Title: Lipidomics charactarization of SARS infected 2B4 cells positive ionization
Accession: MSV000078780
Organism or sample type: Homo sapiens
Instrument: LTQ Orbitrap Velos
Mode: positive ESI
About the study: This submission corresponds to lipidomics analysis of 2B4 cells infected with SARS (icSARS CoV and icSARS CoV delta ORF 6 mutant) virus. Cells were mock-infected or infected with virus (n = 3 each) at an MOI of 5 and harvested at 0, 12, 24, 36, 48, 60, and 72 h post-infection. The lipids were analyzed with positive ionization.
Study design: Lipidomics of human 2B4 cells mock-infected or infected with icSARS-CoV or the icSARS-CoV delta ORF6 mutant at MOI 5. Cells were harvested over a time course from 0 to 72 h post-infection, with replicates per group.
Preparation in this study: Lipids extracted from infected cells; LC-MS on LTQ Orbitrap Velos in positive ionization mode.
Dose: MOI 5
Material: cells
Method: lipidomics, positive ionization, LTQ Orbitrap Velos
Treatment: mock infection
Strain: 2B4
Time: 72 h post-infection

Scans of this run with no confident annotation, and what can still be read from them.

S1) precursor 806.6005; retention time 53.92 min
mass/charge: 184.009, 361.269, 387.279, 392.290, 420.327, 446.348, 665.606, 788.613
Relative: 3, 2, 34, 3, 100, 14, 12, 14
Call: Best ion formula, uncertain: C47H85NO7P+.

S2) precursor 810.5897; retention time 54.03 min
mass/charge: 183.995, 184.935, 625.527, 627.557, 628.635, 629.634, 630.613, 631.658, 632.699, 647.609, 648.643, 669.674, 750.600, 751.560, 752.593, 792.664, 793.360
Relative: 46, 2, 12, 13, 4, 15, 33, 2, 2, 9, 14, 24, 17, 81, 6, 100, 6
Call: Best ion formula, uncertain: C46H85NO8P+. This scan alone may not settle the call.

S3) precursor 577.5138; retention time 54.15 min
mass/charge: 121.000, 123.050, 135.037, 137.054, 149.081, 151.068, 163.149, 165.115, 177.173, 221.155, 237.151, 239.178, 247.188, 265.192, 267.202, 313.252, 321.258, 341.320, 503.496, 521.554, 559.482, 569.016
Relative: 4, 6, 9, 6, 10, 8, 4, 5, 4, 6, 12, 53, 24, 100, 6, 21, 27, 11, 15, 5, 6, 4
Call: Best ion formula, uncertain: C37H69O4+. This scan alone may not settle the call.

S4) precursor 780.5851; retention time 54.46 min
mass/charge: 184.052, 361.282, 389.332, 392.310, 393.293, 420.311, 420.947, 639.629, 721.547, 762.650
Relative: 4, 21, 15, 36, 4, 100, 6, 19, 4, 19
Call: Peaks explained: 721.547 C43H78O6P+, 361.282 C20H42O3P+. Tentatively the lipid PE 40:3 (C45H84NO8P, [M+H-H2O]+).

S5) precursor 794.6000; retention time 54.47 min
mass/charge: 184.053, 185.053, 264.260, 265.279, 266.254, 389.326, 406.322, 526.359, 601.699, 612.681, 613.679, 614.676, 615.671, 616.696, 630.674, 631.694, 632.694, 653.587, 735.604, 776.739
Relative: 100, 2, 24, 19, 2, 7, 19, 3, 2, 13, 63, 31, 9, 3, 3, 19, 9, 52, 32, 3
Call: Best ion formula, uncertain: C46H85NO7P+. This scan alone may not settle the call.

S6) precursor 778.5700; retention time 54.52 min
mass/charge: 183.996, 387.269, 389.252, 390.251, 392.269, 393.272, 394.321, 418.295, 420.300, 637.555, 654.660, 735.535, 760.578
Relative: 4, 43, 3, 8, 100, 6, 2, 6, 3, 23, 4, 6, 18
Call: Losses from the precursor: C2H8NO4P to 637.555. Probably PE O-40:6, C45H80NO7P, as [M+H]+. This scan alone may not settle the call.

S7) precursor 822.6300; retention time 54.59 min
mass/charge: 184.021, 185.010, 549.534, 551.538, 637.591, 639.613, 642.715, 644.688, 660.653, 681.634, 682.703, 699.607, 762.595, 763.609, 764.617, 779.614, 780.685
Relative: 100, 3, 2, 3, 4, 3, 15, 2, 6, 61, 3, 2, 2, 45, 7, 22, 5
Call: Best ion formula, uncertain: C48H89NO7P+. This scan alone may not settle the call. Some main peaks are unassigned, so the spectrum may be mixed.

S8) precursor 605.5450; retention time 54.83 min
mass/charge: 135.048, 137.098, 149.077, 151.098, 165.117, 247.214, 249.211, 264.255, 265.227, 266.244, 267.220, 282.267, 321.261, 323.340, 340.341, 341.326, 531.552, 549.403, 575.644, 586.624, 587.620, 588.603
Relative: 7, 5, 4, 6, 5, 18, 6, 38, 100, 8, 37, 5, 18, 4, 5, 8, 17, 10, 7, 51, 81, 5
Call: Best ion formula, uncertain: C39H73O4+.

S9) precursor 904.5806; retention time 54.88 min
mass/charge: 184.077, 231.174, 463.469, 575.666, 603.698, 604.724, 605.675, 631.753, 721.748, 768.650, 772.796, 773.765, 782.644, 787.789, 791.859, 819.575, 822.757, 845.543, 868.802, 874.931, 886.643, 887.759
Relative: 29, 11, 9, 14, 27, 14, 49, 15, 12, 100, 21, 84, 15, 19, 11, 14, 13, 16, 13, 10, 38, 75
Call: Best ion formula, uncertain: C47H87NO13P+. This scan alone may not settle the call. Some main peaks are unassigned, so the spectrum may be mixed.

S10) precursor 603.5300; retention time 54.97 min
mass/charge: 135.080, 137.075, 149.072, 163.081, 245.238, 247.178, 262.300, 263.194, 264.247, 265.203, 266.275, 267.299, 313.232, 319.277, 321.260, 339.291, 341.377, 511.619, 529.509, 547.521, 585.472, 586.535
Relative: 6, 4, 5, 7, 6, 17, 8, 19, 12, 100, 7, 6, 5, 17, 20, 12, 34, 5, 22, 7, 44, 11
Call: Main product ions: 341.377 C23H49O+, 135.080 C9H11O+. Best ion formula, uncertain: C39H71O4+.

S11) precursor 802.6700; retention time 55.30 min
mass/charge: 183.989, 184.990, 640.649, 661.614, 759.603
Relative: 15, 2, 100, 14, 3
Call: Best ion formula, uncertain: C46H92NO9+. This scan alone may not settle the call.

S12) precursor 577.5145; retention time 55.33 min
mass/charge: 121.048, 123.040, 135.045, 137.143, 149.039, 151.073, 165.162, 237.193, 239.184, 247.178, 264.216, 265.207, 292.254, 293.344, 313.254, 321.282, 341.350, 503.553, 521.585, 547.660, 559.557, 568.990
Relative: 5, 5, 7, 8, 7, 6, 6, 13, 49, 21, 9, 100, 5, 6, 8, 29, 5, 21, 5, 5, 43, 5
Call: Best ion formula, uncertain: C37H69O4+. This scan alone may not settle the call.

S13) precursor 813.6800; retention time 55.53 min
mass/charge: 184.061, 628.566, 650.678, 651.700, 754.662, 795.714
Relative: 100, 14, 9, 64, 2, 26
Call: Best ion formula, uncertain: C47H94N2O6P+. This scan alone may not settle the call.

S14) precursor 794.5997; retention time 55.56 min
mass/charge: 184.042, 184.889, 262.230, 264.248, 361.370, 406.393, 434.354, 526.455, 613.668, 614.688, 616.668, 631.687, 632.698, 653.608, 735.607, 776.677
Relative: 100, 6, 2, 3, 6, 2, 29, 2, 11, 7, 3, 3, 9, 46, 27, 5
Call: Best ion formula, uncertain: C46H85NO7P+. This scan alone may not settle the call.

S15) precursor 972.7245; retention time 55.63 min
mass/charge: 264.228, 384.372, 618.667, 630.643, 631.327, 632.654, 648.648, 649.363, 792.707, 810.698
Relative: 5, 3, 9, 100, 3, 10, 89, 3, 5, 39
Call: The ion is C54H102NO13+. This scan alone may not settle the call.
